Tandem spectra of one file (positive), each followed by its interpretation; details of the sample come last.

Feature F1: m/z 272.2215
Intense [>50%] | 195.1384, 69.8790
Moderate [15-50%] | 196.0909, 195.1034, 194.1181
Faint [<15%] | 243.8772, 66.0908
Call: Ion formula probably C15H30NO3+. Much of the strong signal is not assigned to this ion.

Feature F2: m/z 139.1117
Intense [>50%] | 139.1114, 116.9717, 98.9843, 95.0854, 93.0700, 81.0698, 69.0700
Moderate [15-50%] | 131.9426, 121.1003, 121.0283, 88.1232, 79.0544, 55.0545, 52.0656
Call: Ion formula probably C9H15O+. The call may need more than this one scan.
Fragment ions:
  m/z 55.0545 C4H7+
  m/z 69.0700 C5H9+
  m/z 79.0544 C6H7+
  m/z 81.0698 C6H9+
  m/z 93.0700 C7H9+
  m/z 95.0854 C7H11+
  m/z 121.1003 C9H13+
  m/z 139.1114 C9H15O+ precursor
Candidates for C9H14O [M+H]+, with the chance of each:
  Trans,cis-2,6-Nonadienal, CCC=CCCC=CC=O, p=0.12
  other, p=0.88

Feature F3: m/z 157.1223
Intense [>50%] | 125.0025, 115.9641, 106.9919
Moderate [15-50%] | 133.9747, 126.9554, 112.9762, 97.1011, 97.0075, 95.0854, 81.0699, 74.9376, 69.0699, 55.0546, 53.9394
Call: Likely formula C9H16O2 ([M+H]+, ion C9H17O2+). Much of the strong signal is not assigned to this ion.
